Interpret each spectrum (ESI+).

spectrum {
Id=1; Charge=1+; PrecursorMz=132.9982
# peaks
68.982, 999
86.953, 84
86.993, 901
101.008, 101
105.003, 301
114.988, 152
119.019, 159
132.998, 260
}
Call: Probably not a sample metabolite as such: magnesium adduct ion, MgC2H5O5+. Observed at 29 s.

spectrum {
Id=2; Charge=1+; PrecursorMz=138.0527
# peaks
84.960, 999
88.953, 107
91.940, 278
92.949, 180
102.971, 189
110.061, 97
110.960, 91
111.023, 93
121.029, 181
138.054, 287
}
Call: Best ion formula, uncertain: C5H9NNaO2+. Another ion of the same compound would help confirm this. Some main peaks are unassigned, so the spectrum may be mixed. Observed at 24 s.

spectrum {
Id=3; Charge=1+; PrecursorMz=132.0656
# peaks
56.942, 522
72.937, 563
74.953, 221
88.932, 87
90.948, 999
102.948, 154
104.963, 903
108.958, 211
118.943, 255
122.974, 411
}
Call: Reads as inorganic or metal-containing ion. Observed at 11 s.

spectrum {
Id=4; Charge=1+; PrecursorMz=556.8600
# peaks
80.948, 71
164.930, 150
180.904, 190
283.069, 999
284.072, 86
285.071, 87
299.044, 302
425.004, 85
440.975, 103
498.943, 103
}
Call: Reads as inorganic or metal-containing ion. A better scan would help confirm this. Observed at 35 s.

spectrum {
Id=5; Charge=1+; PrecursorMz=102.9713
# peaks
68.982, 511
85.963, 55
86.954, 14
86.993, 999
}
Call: Reads as inorganic or metal-containing ion. A better scan would help confirm this. Observed at 30 s.

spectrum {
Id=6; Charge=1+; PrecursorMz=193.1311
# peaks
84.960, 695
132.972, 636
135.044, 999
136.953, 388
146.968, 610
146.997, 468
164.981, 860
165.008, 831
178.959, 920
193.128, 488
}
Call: Formula: undetermined. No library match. Observed at 6 s.

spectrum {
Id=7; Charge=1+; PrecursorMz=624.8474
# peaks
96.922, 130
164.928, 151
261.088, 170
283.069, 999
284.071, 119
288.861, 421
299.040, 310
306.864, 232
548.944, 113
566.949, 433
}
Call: Reads as inorganic or metal-containing ion. Observed at 35 s.

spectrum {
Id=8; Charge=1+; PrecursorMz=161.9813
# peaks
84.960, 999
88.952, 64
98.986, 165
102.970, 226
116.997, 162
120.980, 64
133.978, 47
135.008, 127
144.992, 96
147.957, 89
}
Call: Reads as inorganic or metal-containing ion. Observed at 16 s.

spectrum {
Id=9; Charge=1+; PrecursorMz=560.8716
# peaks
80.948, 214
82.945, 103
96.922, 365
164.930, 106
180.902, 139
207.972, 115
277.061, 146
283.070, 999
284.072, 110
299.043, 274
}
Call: Reads as inorganic or metal-containing ion. Observed at 35 s.

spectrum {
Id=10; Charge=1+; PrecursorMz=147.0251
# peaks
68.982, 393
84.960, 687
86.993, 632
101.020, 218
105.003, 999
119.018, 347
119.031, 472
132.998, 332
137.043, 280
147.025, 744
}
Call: Mass differences fit CH2O2 to 101.020. Formula: undetermined. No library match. Observed at 29 s.

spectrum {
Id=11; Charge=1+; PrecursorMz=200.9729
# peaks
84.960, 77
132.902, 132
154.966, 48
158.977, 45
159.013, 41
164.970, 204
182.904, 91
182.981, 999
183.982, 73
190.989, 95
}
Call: Reads as inorganic or metal-containing ion. Observed at 30 s.

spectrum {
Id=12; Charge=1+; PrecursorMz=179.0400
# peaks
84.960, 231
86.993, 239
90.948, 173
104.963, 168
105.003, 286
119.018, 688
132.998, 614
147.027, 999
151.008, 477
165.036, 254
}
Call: Mass differences fit C2H4 to 151.008, C2H6O to 132.998. Formula: undetermined. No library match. Observed at 30 s.

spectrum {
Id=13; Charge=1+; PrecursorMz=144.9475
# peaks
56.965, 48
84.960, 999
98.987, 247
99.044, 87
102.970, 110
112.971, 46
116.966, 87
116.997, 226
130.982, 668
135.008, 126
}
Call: Reads as inorganic or metal-containing ion. Observed at 13 s.

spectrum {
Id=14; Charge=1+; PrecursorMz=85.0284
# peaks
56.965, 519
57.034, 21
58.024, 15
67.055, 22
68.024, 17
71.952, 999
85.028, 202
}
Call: C4H5O2+; most likely C4H4O2 as [M+H]+. No structure assigned. Observed at 20 s.

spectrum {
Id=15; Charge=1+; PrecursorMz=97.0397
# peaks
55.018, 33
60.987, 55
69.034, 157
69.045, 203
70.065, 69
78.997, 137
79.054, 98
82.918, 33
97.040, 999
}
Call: C4H5N2O+; most likely C4H4N2O as [M+H]+. No structure assigned. Observed at 25 s.

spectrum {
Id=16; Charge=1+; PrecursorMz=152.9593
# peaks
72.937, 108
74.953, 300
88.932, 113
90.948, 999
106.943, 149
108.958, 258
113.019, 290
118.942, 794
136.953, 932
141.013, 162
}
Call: Reads as inorganic or metal-containing ion. Observed at 7 s.

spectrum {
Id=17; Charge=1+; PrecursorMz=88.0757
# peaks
58.065, 50 <C3H8N+ loss of CH2O>
60.045, 110 <C2H6NO+ loss of C2H4>
60.958, 42
70.065, 231 <C4H8N+ loss of H2O>
70.942, 67
71.013, 232
72.045, 47 <C3H6NO+ loss of CH4>
72.998, 55
75.945, 49
88.076, 999 <C4H10NO+ precursor>
}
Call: C4H10NO+; most likely C4H9NO as [M+H]+. No structure assigned. Observed at 15 s.
Chance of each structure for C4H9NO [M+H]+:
Dimethylacetamide, CC(=O)N(C)C (0.31)
Isobutyramide, CC(C)C(N)=O (0.06)
not listed (0.63)

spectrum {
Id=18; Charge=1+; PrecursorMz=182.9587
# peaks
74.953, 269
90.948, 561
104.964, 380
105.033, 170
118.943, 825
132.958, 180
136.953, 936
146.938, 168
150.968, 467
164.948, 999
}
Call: Reads as inorganic or metal-containing ion. Observed at 20 s.

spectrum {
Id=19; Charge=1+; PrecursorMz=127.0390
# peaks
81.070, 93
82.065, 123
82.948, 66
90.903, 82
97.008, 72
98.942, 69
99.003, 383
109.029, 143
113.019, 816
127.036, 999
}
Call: Mass differences fit H2O to 109.029. Formula: undetermined. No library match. Observed at 4 s.

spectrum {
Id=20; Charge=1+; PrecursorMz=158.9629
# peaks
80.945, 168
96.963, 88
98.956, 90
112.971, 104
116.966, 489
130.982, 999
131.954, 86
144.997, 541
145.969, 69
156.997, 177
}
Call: Reads as inorganic or metal-containing ion. Observed at 17 s.

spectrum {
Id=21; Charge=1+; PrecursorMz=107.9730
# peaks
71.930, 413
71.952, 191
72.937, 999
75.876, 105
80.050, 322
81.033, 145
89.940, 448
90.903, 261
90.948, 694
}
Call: Reads as inorganic or metal-containing ion. Observed at 3 s.

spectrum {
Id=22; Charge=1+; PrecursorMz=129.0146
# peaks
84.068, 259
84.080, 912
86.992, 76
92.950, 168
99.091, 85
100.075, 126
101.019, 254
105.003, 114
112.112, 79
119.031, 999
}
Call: Probably not a sample metabolite as such: magnesium adduct ion, MgC2H5N2O3+. Observed at 31 s.

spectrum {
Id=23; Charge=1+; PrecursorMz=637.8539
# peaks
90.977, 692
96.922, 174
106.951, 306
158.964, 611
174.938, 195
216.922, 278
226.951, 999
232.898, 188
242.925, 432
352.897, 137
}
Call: Reads as inorganic or metal-containing ion. Observed at 34 s.

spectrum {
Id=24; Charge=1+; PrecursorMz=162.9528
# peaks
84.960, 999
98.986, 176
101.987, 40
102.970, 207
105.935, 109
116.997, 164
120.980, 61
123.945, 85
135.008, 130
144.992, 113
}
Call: Reads as inorganic or metal-containing ion. Observed at 11 s.

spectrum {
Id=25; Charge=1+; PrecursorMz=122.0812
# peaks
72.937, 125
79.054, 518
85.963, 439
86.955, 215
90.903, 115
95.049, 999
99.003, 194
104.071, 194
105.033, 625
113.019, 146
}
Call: Composition C4H12NO3+; not identified further. Another ion of the same compound would help confirm this. Some main peaks are unassigned, so the spectrum may be mixed. Observed at 6 s.

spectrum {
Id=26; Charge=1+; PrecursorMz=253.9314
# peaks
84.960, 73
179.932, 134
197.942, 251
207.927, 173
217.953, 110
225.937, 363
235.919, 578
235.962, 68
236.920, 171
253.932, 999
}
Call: Reads as inorganic or metal-containing ion. Observed at 31 s.

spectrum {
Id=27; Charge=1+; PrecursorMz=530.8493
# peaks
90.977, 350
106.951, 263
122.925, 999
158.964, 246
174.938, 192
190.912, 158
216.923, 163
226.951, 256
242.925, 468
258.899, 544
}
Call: Reads as inorganic or metal-containing ion. Observed at 34 s.

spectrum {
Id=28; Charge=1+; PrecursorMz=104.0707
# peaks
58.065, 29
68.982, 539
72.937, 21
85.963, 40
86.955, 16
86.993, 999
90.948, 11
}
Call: Best ion formula, uncertain: C4H10NO2+. Some main peaks are unassigned, so the spectrum may be mixed. Observed at 28 s.

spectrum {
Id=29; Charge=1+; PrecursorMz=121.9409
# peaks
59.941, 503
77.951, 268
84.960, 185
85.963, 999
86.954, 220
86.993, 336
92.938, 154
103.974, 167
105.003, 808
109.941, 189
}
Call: Reads as inorganic or metal-containing ion. Observed at 30 s.

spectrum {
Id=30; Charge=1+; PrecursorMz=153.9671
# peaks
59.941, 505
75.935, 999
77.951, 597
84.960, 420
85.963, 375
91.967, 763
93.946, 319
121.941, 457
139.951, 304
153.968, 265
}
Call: Reads as inorganic or metal-containing ion. Observed at 29 s.

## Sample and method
Sample origin: Mus musculus
Instrument: Q Exactive HF
Study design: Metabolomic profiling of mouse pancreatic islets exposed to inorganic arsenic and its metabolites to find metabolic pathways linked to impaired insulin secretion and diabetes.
Material: pancreatic islets
Dataset: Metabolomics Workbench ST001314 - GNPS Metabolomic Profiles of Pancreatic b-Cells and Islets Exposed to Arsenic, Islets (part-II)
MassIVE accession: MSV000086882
